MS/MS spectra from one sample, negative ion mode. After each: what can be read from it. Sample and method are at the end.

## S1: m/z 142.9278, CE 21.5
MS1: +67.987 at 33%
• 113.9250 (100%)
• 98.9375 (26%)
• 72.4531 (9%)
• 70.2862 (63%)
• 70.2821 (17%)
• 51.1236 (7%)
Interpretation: Reads as inorganic or metal-containing ion. This scan alone may not settle the call. RT 1123 s.

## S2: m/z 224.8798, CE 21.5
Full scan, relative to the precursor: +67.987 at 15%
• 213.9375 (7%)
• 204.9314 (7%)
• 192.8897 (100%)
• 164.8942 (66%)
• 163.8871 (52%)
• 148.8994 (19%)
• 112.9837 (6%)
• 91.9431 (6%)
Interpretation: Reads as inorganic or metal-containing ion. RT 1123 s.

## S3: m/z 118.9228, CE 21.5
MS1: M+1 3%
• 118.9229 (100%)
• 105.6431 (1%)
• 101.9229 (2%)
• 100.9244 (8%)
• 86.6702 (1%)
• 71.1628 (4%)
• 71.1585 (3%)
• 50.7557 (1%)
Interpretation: Reads as inorganic or metal-containing ion. This scan alone may not settle the call. RT 1124 s.

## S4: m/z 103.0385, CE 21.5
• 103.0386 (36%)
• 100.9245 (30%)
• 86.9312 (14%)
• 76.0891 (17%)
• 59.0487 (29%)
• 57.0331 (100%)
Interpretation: Precursor loses CO2 to 59.0487, CH2O2 to 57.0331. RT 1124 s.

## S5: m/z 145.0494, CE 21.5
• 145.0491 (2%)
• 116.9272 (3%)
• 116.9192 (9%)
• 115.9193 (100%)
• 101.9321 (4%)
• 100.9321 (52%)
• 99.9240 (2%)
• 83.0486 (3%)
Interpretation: Reads as inorganic or metal-containing ion. The spectrum may be mixed. RT 1125 s.

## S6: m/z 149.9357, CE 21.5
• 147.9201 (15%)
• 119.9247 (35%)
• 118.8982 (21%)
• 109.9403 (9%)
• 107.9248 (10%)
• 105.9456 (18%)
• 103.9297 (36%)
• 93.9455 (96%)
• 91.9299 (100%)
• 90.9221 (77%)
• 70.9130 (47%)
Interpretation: Reads as inorganic or metal-containing ion. RT 1125 s.

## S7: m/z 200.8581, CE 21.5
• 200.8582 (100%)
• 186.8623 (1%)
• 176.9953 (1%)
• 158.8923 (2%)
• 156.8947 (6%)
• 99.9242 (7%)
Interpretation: Reads as inorganic or metal-containing ion. RT 1125 s.

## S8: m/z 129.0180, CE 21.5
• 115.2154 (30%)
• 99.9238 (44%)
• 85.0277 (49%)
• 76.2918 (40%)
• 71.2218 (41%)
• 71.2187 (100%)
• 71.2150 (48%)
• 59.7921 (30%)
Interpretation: Reads as inorganic or metal-containing ion. This scan alone may not settle the call. The spectrum may be mixed. RT 1125 s.

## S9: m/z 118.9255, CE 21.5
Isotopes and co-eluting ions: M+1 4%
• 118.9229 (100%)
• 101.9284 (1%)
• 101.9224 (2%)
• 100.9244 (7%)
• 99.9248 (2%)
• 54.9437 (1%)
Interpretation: Reads as inorganic or metal-containing ion. RT 1126 s.

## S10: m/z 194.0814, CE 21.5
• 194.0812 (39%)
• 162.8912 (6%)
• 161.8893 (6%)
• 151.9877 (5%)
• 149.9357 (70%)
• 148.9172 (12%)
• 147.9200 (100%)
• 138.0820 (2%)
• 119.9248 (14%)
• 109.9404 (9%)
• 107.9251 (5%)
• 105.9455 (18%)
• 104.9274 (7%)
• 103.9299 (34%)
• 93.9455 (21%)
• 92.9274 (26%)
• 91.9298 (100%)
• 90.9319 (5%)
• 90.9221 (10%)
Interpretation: Reads as inorganic or metal-containing ion. The spectrum may be mixed. RT 1126 s.

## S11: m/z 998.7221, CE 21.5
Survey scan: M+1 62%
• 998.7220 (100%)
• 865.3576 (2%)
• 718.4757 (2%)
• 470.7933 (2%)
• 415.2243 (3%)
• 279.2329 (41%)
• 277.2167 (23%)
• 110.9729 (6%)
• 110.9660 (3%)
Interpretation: Ion C59H101NO9P-, likely [M-H]- of C59H102NO9P; structure open. RT 1127 s.
Peak assignments: 277.2167 C18H29O2-; 279.2329 C18H31O2-; 415.2243 C21H36O6P-; 998.7220 C59H101NO9P- (precursor)
Candidates for C59H102NO9P [M-H]-, with the chance of each: CCC=CCC=CCC=CCCCCCCCC(=O)OC(COC(=O)CCCCCCCC=CCC=CCCCCC)COP(=O)(O)OCCNC(=O)CCCCCCCC=CCC=CCCCCC (0.30); not listed (0.70)

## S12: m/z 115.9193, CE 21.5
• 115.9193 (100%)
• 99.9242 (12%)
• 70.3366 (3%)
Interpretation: Reads as inorganic or metal-containing ion. This scan alone may not settle the call. RT 1127 s.

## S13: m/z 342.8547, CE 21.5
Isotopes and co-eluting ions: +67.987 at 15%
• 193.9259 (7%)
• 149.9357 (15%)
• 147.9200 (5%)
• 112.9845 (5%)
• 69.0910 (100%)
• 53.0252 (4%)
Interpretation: Reads as inorganic or metal-containing ion. This scan alone may not settle the call. RT 1128 s.

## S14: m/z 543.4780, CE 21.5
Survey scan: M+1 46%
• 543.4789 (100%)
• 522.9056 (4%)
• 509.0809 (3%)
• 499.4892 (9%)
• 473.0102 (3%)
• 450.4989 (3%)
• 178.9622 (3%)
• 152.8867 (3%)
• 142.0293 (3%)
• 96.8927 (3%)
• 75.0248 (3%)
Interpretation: Composition C36H63O3-; not identified further. This scan alone may not settle the call. RT 1128 s.

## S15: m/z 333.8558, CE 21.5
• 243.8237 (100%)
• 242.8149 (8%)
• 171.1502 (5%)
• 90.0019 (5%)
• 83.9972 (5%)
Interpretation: Reads as inorganic or metal-containing ion. This scan alone may not settle the call. RT 1130 s.

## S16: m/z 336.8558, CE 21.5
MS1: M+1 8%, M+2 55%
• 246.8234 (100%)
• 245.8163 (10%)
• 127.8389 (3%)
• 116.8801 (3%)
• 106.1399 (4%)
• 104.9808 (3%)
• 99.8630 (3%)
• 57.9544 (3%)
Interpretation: Reads as inorganic or metal-containing ion. RT 1130 s.

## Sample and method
Organism or sample type: Solanum lycopersicum
Instrument: Thermo Q Exactive Plus Orbitrap
Run details: extract: isopropanol/chloroform/methanol lipid extraction; treatment: control (no waterlogging); strain: Moneymaker; method: C30 reversed phase, negative mode; material: roots
Title: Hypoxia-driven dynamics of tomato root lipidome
